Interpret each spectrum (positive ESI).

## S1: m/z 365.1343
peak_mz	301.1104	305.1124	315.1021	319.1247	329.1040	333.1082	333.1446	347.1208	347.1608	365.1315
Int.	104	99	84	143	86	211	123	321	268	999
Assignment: Neutral losses: CH4O to 333.1082, C2H4O2 to 305.1124. RT = 188 s

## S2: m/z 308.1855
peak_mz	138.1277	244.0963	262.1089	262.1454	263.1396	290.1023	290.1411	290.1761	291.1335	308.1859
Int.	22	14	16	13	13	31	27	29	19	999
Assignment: Neutral losses: H2O to 290.1761. Ion formula probably C17H26NO4+. A better scan would help confirm this. RT = 190 s

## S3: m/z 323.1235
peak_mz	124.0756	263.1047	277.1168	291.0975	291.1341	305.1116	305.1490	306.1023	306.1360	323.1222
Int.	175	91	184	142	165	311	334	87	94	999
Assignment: Neutral losses: CH4O to 291.0975. Ion formula probably C15H19N2O6+. RT = 191 s

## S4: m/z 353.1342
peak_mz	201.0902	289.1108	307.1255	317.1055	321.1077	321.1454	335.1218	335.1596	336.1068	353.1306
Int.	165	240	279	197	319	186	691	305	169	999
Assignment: Neutral losses: NH3 to 336.1068, CH4O to 321.1077. Ion formula probably C16H21N2O7+. A better scan would help confirm this. RT = 193 s

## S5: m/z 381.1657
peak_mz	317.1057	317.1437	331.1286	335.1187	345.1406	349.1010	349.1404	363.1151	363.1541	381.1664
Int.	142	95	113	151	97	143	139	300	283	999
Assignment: Neutral losses: CH4O to 349.1404. RT = 195 s

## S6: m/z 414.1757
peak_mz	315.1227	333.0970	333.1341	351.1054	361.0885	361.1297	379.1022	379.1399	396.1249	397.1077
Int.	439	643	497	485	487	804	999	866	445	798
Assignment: Neutral losses: H2O + NH3 to 379.1399. The ion is C19H28NO9+. A better scan would help confirm this. RT = 196 s

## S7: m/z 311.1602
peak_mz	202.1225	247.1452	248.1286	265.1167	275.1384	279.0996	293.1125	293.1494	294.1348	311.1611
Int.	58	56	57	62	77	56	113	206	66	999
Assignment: Neutral losses: NH3 to 294.1348, H2O to 293.1494, 2 H2O to 275.1384, CH2O2 + H2O to 247.1452. Ion formula probably C15H23N2O5+. A better scan would help confirm this. Estimated probability 0.80. RT = 196 s.
Ranked candidates for C15H22N2O5 [M+H]+: CC12C(=O)N(C(CCCN)C(=O)O)C(=O)C1(C)C1CCC2O1: 0.10 | something else: 0.90

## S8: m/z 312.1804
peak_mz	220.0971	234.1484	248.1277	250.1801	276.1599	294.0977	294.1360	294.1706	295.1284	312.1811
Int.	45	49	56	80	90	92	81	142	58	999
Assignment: Neutral losses: H2O to 294.1706, 2 H2O to 276.1599. Assigned ions: 294.1706 C16H24NO4+, 276.1599 C16H22NO3+, 250.1801 C15H24NO2+, 248.1277 C14H18NO3+, 234.1484 C14H20NO2+. Ion formula probably C16H26NO5+. Estimated probability 0.86. RT = 197 s

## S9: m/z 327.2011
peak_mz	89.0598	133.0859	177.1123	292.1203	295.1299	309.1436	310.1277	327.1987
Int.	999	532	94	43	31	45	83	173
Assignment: [M+H]+ of C14H30O8; probably heptaethylene glycol, OCCOCCOCCOCCOCCOCCOCCO or a near isomer. Estimated probability 0.70. RT = 198 s.
Ranked candidates for C14H30O8 [M+H]+: heptaethylene glycol, OCCOCCOCCOCCOCCOCCOCCO: 0.14 | something else: 0.86

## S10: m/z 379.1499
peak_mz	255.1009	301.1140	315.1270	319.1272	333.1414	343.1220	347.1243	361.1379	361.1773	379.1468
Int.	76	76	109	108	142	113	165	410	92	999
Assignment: Neutral losses: CH4O to 347.1243. RT = 199 s

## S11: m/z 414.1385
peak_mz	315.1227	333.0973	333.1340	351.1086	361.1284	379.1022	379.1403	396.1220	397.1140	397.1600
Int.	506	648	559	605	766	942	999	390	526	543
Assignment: Neutral losses: H2O + NH3 to 379.1022. C18H24NO10+; most likely C18H20O10 as [M+NH4]+. No structure assigned. Estimated probability 0.88. RT = 200 s

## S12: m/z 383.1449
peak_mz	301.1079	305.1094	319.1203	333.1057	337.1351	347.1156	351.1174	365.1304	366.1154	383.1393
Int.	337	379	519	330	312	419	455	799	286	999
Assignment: Not annotated. RT = 200 s

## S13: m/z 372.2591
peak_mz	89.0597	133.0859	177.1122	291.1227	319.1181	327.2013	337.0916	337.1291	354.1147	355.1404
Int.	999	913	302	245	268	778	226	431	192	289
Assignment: Neutral losses: C2H7N to 327.2013. C16H38NO8+; most likely C16H34O8 as [M+NH4]+. No structure assigned. A better scan would help confirm this. Estimated probability 0.84. RT = 200 s

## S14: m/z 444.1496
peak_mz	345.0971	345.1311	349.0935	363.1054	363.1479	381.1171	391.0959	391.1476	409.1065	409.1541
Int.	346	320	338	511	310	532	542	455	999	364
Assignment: Assigned ions: 381.1171 C18H21O9+, 345.0971 C18H17O7+. The ion is C19H26NO11+. Estimated probability 1.00. RT = 202 s

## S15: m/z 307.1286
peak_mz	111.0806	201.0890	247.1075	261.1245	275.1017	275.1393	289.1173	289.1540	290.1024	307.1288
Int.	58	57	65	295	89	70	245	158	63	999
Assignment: Neutral losses: H2O to 289.1173, CH4O to 275.1017, CH2O2 to 261.1245, C2H4O2 to 247.1075. Ion formula probably C15H19N2O5+. May be an in-source fragment. RT = 204 s

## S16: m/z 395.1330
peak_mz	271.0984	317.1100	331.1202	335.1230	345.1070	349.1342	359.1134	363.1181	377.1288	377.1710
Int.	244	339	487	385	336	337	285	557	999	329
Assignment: Not annotated. RT = 204 s

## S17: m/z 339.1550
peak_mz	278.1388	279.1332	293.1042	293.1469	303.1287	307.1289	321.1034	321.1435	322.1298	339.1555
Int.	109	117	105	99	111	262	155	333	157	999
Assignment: Neutral losses: NH3 to 322.1298, H2O to 321.1435, CH4O to 307.1289, C2H4O2 to 279.1332. The ion is C16H23N2O6+. Estimated probability 0.94. RT = 205 s.
Ranked candidates for C16H22N2O6 [M+H]+: Pyriferine b, C=C1CCC(OC)C(=O)C1=C(O)C1(C)NC(=O)CCC(N)C(=O)O1: 0.13 | something else: 0.87

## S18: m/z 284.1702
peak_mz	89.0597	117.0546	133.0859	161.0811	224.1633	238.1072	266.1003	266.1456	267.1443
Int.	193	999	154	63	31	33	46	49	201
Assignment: Neutral losses: NH3 to 267.1443. Fragment formulas: 267.1443 C11H23O7+, 133.0859 C6H13O3+, 117.0546 C5H9O3+, 89.0597 C4H9O2+. Tentatively COC(=O)COCCOCCOCCOCCO (C11H22O7, [M+NH4]+). Estimated probability 0.67. RT = 205 s.
Ranked candidates for C11H22O7 [M+NH4]+: COC(=O)COCCOCCOCCOCCO: 0.67 | something else: 0.33

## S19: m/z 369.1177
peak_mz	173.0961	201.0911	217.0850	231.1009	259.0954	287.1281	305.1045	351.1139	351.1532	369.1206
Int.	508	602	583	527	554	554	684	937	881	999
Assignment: Peaks explained: 217.0850 C13H13O3+, 201.0911 C13H13O2+. Ion formula probably C17H21O9+. RT = 206 s

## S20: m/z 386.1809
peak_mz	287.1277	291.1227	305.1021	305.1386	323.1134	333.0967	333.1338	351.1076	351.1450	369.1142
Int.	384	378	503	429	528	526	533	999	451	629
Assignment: Neutral losses: H2O + NH3 to 351.1450. Fragments: 333.1338 C18H21O6+, 323.1134 C16H19O7+. C18H28NO8+; most likely C18H24O8 as [M+NH4]+. No structure assigned. Estimated probability 0.95. RT = 207 s

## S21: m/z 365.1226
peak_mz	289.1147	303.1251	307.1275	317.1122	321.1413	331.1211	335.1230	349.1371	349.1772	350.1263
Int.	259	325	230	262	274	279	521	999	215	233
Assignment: Ion formula probably C18H21O8+. Much of the strong signal is not assigned to this ion. RT = 207 s

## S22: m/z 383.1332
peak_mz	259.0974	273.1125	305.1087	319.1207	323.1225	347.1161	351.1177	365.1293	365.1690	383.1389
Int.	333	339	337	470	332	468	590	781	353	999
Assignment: No confident match or formula. RT = 207 s

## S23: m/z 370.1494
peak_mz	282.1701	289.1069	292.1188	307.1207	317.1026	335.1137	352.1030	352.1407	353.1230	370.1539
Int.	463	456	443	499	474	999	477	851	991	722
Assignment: Neutral losses: NH3 to 353.1230, H2O + NH3 to 335.1137. Main product ions: 353.1230 C17H21O8+, 317.1026 C17H17O6+, 289.1069 C16H17O5+, 282.1701 C15H24NO4+. The ion is C17H24NO8+. RT = 208 s

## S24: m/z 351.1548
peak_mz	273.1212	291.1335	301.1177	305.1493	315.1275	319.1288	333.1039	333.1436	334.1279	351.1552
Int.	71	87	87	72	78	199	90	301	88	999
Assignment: Neutral losses: NH3 to 334.1279, H2O to 333.1436, CH4O to 319.1288, C2H4O2 to 291.1335. Ion formula probably C17H23N2O6+. Estimated probability 0.85. RT = 208 s

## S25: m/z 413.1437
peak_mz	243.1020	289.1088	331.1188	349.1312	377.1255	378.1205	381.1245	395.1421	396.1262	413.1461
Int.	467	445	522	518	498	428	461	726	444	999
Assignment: The ion is C19H25O10+. A better scan would help confirm this. RT = 209 s

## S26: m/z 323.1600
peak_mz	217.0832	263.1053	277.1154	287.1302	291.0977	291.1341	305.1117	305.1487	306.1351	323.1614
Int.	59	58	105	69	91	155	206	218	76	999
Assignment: Neutral losses: H2O to 305.1487, CH4O to 291.1341. Ion formula probably C16H23N2O5+. Estimated probability 0.81. RT = 210 s

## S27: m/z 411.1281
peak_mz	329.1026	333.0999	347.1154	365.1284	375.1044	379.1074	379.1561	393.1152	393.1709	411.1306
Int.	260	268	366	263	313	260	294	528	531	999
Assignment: The ion is C19H23O10+. A better scan would help confirm this. RT = 210 s

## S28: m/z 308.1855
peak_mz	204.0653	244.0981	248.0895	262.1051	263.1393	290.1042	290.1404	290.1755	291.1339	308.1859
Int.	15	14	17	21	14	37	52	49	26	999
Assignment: Neutral losses: H2O to 290.1755. C17H26NO4+; most likely C17H25NO4 as [M+H]+. No structure assigned. RT = 211 s

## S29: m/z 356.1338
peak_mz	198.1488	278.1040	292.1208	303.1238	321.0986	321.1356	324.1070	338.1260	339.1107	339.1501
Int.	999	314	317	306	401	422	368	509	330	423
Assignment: Neutral losses: CH4O to 324.1070. The ion is C16H22NO8+. A better scan would help confirm this. RT = 211 s

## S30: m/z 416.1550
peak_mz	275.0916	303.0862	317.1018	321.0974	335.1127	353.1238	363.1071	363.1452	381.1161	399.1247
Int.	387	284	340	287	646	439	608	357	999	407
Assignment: Peaks explained: 363.1071 C18H19O8+, 353.1238 C17H21O8+, 335.1127 C17H19O7+, 321.0974 C16H17O7+, 317.1018 C17H17O6+, 275.0916 C15H15O5+. C18H26NO10+; most likely C18H22O10 as [M+NH4]+. No structure assigned. Estimated probability 0.95. RT = 212 s

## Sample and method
Source given for the study: environmental samples
Acquired on: Q Exactive
Sample: extract: solid phase extraction (PPL), methanol; setting: Station M; material: dissolved organic matter from seawater (PPL extract); method: C18 reverse phase, Q Exactive, positive ESI
Data set: Lab ETNP 2017 and 2018
